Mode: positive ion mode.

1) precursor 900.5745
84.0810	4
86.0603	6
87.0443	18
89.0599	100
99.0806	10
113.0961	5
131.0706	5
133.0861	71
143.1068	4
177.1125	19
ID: Fragments with one fitting formula: 133.0861 C6H13O3+, 113.0961 C7H13O+, 99.0806 C6H11O+, 89.0599 C4H9O2+, 87.0443 C4H7O2+, 86.0603 C4H8NO+. Possible markers: 133.0861 (polyethylene glycol unit), 89.0599 (polyethylene glycol unit). RT = 367 s

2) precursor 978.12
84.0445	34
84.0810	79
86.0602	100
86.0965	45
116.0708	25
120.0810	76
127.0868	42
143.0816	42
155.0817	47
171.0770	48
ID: Fragments with one fitting formula: 171.0770 C7H11N2O3+, 155.0817 C7H11N2O2+, 143.0816 C6H11N2O2+, 127.0868 C6H11N2O+, 120.0810 C8H10N+, 116.0708 C5H10NO2+, 86.0965 C5H12N+, 86.0602 C4H8NO+, 84.0810 C5H10N+, 84.0445 C4H6NO+. Possible markers: 120.0810 (phenylalanine immonium), 86.0965 (leucine or isoleucine immonium), 84.0810 (lysine or pipecolate immonium). RT = 367 s

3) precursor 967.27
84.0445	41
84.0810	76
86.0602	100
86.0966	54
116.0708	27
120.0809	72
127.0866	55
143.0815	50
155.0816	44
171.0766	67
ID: Fragments with one fitting formula: 171.0766 C7H11N2O3+, 155.0816 C7H11N2O2+, 143.0815 C6H11N2O2+, 127.0866 C6H11N2O+, 120.0809 C8H10N+, 116.0708 C5H10NO2+, 86.0966 C5H12N+, 86.0602 C4H8NO+, 84.0810 C5H10N+, 84.0445 C4H6NO+. Possible markers: 120.0809 (phenylalanine immonium), 86.0966 (leucine or isoleucine immonium), 84.0810 (lysine or pipecolate immonium). RT = 366 s

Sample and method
Source given for the study: environmental samples
Acquired on: Q Exactive
Extract: solid-phase extraction (PPL)
Material: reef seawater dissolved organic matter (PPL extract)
Setting: coral reef, Moorea
Dataset: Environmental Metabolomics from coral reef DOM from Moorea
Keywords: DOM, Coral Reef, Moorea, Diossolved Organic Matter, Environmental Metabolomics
